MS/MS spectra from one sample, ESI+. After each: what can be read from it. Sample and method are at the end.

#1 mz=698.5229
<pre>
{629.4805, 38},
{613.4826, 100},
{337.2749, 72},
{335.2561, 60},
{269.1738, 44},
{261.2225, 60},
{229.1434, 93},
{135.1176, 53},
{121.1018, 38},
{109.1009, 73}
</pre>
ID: By mass alone: 109.1009 C8H13+. Retention 13.4 min.

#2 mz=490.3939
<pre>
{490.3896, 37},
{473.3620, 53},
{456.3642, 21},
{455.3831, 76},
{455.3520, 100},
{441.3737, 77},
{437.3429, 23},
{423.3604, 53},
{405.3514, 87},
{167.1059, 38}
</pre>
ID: Best ion formula, uncertain: C30H52NO4+. A better scan would help confirm this. Retention 13.0 min.

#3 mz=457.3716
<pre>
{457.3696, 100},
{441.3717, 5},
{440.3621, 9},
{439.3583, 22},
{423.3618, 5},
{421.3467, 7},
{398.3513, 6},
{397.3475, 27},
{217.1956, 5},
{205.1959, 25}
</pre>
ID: Best ion formula, uncertain: C30H49O3+. A better scan would help confirm this. Retention 13.5 min.
Peak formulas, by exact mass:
- 205.1959 C15H25+
- 217.1956 C16H25+
- 397.3475 C28H45O+ loss of C2H4O2
- 421.3467 C30H45O+ loss of 2 H2O
- 439.3583 C30H47O2+ loss of H2O
- 457.3696 precursor

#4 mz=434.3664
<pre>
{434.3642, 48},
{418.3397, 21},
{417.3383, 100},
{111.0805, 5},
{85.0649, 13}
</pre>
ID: Best ion formula, uncertain: C27H48NO3+. Retention 13.4 min.
Peak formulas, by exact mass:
- 85.0649 C5H9O+
- 111.0805 C7H11O+
- 417.3383 C27H45O3+ loss of NH3
- 434.3642 precursor

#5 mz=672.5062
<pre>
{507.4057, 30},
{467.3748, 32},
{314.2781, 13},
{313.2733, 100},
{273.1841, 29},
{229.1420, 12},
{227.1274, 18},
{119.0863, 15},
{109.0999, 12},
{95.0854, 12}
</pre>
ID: Likely formula C37H66O9 ([M+NH4]+, ion C37H70NO9+). Retention 13.8 min.
Peak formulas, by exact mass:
- 95.0854 C7H11+
- 119.0863 C9H11+
- 227.1274 C12H19O4+
- 273.1841 C18H25O2+
- 313.2733 C19H37O3+
- 467.3748 C28H51O5+
- 507.4057 C31H55O5+

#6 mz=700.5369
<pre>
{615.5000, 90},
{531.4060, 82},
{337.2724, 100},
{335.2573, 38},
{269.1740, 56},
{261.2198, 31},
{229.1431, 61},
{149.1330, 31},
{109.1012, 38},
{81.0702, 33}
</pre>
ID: By mass alone: 109.1012 C8H13+, 81.0702 C6H9+. Retention 13.9 min.

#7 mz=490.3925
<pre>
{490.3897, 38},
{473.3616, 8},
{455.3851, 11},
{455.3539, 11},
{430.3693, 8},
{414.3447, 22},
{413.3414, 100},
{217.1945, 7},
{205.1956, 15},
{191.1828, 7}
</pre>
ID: Best ion formula, uncertain: C30H52NO4+. A better scan would help confirm this. Retention 13.7 min.
Peak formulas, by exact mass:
- 205.1956 C15H25+
- 217.1945 C16H25+
- 413.3414 C28H45O2+ loss of C2H7NO2
- 430.3693 C28H48NO2+ loss of C2H4O2
- 455.3539 C30H47O3+ loss of H2O + NH3
- 473.3616 C30H49O4+ loss of NH3
- 490.3897 precursor
Ranked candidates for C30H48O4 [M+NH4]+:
- 0.07 Maslinic acid, CC1(C)CCC2(C(=O)O)CCC3(C)C(=CCC4C5(C)CC(O)C(O)C(C)(C)C5CCC43C)C2C1
- 0.04 Ganodermanontriol, CC(CCC(O)C(C)(O)CO)C1CCC2(C)C3=CCC4C(C)(C)C(=O)CCC4(C)C3=CCC12C
- 0.89 not listed

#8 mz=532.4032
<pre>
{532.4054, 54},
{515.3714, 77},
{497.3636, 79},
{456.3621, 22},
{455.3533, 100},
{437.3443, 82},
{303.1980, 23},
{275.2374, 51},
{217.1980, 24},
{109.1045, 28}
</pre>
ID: Losses from the precursor: H2O + NH3 to 497.3636. Retention 13.4 min.

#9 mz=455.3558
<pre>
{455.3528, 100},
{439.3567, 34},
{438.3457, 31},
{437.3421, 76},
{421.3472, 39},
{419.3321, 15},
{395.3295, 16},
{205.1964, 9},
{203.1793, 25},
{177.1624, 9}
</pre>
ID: Likely formula C30H46O3 ([M+H]+, ion C30H47O3+). Retention 13.5 min.
Peak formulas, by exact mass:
- 395.3295 C28H43O+ loss of C2H4O2
- 419.3321 C30H43O+ loss of 2 H2O
- 437.3421 C30H45O2+ loss of H2O
- 455.3528 precursor

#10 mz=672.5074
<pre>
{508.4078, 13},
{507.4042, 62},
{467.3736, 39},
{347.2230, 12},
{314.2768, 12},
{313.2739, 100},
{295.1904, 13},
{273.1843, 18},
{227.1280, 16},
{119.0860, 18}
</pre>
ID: Likely formula C37H66O9 ([M+NH4]+, ion C37H70NO9+). Retention 13.9 min.
Peak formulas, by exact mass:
- 119.0860 C9H11+
- 227.1280 C12H19O4+
- 273.1843 C18H25O2+
- 295.1904 C17H27O4+
- 313.2739 C19H37O3+
- 347.2230 C21H31O4+
- 467.3736 C28H51O5+
- 507.4042 C31H55O5+

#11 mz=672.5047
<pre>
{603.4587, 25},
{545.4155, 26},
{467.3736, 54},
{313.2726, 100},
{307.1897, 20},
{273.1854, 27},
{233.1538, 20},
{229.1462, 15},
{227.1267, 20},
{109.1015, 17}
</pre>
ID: By mass alone: 109.1015 C8H13+. Retention 13.1 min.

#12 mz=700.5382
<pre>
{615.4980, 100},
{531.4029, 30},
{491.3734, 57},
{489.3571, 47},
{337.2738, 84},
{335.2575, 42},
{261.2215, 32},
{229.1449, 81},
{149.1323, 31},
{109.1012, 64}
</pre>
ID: By mass alone: 109.1012 C8H13+. Retention 14.1 min.

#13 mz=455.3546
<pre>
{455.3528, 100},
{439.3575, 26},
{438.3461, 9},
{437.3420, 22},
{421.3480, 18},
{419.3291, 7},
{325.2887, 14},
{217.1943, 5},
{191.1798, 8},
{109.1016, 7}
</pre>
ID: Ion formula C30H47O3+; adduct and structure open. Retention 14.1 min.
Peak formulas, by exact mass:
- 109.1016 C8H13+
- 217.1943 C16H25+
- 325.2887 C24H37+
- 419.3291 C30H43O+ loss of 2 H2O
- 437.3420 C30H45O2+ loss of H2O
- 455.3528 precursor

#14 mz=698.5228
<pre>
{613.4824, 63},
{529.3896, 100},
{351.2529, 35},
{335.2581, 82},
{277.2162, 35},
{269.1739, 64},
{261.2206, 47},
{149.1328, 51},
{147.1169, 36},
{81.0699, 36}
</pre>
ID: By mass alone: 147.1169 C11H15+, 81.0699 C6H9+. Retention 13.2 min.

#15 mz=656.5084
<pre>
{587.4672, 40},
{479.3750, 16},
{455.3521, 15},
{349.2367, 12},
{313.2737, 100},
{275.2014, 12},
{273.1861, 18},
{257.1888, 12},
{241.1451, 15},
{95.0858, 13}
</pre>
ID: Likely formula C37H66O8 ([M+NH4]+, ion C37H70NO8+). Retention 14.2 min.
Peak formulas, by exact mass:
- 95.0858 C7H11+
- 241.1451 C16H19NO+•
- 257.1888 C18H25O+
- 273.1861 C18H25O2+
- 275.2014 C18H27O2+
- 313.2737 C19H37O3+
- 349.2367 C21H33O4+
- 479.3750 C29H51O5+

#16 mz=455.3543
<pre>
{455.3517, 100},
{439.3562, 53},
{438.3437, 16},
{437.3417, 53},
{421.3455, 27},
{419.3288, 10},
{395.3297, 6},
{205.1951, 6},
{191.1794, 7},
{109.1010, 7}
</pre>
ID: Ion formula C30H47O3+; adduct and structure open. Retention 13.8 min.

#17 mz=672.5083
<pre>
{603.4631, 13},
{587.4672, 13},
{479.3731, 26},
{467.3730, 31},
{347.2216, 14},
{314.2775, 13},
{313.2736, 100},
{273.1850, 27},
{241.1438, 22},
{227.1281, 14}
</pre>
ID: Tentative formulas, best first: C37H70NO9+ 0.59. If C37H70NO9+: fragments: 479.3731 C29H51O5+, 467.3730 C28H51O5+, 347.2216 C21H31O4+, 313.2736 C19H37O3+, 273.1850 C18H25O2+, 241.1438 C13H21O4+, 227.1281 C12H19O4+. Retention 14.1 min.

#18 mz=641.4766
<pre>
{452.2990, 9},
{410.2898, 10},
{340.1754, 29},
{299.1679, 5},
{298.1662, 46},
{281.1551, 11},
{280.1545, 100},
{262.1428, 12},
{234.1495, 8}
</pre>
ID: Best ion formula, uncertain: C35H65N2O8+. Retention 14.3 min.
Peak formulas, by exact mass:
- 234.1495 C14H20NO2+
- 262.1428 C15H20NO3+
- 280.1545 C15H22NO4+
- 298.1662 C15H24NO5+
- 340.1754 C17H26NO6+
- 410.2898 C23H40NO5+
- 452.2990 C25H42NO6+

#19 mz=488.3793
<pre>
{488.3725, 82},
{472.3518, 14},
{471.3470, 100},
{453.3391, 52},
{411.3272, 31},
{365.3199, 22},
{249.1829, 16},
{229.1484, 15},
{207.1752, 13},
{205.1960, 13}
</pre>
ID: Losses from the precursor: H2O + NH3 to 453.3391. Retention 13.1 min.

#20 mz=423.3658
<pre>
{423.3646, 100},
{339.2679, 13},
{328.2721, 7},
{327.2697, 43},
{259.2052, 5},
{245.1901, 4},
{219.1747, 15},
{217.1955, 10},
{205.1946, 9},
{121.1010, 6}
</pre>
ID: Likely formula C30H46O ([M+H]+, ion C30H47O+). Retention 14.3 min.
Peak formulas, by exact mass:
- 205.1946 C15H25+
- 217.1955 C16H25+
- 219.1747 C15H23O+
- 245.1901 C17H25O+
- 259.2052 C18H27O+
- 327.2697 C23H35O+ loss of C7H12
- 339.2679 C24H35O+ loss of C6H12
- 423.3646 precursor

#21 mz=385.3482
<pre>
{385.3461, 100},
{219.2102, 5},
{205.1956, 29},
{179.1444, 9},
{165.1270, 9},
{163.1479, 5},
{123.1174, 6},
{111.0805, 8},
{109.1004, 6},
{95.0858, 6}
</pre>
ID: Likely formula C27H44O ([M+H]+, ion C27H45O+). Retention 14.0 min.
Peak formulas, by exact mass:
- 95.0858 C7H11+
- 109.1004 C8H13+
- 111.0805 C7H11O+
- 165.1270 C11H17O+
- 205.1956 C15H25+
- 219.2102 C16H27+
- 385.3461 precursor

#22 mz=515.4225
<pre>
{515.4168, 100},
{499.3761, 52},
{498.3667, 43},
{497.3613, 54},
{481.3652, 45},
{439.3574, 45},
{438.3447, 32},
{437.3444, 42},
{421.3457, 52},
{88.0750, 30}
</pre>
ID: By mass alone: 88.0750 C4H10NO+. Retention 13.3 min.

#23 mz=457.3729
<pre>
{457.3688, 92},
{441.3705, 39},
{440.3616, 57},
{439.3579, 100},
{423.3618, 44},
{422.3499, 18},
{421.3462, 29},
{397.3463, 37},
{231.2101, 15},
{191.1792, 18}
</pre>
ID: Unassigned. Retention 14.2 min.

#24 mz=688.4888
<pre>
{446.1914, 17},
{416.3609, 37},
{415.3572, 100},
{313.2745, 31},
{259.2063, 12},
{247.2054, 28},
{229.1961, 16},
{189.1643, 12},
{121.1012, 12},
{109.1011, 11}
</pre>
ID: By mass alone: 109.1011 C8H13+. Retention 13.6 min.

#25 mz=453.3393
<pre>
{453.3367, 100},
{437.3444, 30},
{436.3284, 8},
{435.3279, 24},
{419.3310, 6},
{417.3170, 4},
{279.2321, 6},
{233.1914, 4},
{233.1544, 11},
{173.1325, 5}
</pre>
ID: Ion formula C30H45O3+; adduct and structure open. Retention 13.4 min.
Peak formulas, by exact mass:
- 173.1325 C13H17+
- 233.1544 C15H21O2+
- 233.1914 C16H25O+
- 279.2321 C18H31O2+
- 417.3170 C30H41O+ loss of 2 H2O
- 435.3279 C30H43O2+ loss of H2O
- 453.3367 precursor

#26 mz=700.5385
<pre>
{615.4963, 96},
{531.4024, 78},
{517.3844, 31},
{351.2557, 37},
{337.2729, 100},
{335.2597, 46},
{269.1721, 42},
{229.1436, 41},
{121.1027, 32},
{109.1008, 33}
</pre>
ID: By mass alone: 109.1008 C8H13+. Retention 13.7 min.

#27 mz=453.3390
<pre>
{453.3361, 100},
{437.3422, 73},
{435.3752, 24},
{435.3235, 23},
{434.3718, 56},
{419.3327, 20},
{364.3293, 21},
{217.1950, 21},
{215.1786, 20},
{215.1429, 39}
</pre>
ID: Best ion formula, uncertain: C30H45O3+. Retention 13.9 min.
Peak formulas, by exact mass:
- 215.1429 C15H19O+
- 215.1786 C16H23+
- 217.1950 C16H25+
- 435.3235 C30H43O2+ loss of H2O
- 453.3361 precursor

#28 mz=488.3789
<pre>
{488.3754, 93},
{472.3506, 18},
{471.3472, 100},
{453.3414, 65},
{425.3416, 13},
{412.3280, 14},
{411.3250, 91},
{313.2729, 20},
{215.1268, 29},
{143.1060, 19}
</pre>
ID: Losses from the precursor: H2O + NH3 to 453.3414. Retention 13.2 min.

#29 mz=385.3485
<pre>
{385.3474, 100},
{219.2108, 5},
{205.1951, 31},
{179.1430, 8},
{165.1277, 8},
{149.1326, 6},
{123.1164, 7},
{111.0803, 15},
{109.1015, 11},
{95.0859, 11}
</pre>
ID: Likely formula C27H44O ([M+H]+, ion C27H45O+). Retention 14.1 min.
Peak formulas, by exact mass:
- 95.0859 C7H11+
- 109.1015 C8H13+
- 111.0803 C7H11O+
- 165.1277 C11H17O+
- 179.1430 C12H19O+
- 205.1951 C15H25+
- 219.2108 C16H27+
- 385.3474 precursor

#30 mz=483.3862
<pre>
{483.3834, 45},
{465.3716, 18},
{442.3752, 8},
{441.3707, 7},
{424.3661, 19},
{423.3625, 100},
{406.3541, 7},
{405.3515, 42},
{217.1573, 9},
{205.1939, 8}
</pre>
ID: Likely formula C32H50O3 ([M+H]+, ion C32H51O3+). Class: Prenol lipids. Retention 14.0 min.
Peak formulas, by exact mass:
- 205.1939 C15H25+
- 405.3515 C30H45+ loss of C2H6O3
- 423.3625 C30H47O+ loss of C2H4O2
- 441.3707 C30H49O2+ loss of C2H2O
- 465.3716 C32H49O2+ loss of H2O
- 483.3834 precursor

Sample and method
Source given for the study: eudicotyledons
Acquired on: Maxis II q-TOF
Preparation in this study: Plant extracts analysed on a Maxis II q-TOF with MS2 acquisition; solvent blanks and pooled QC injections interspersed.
Title: Various plant parts
Tags: Euphorbia, LC-MS
Repository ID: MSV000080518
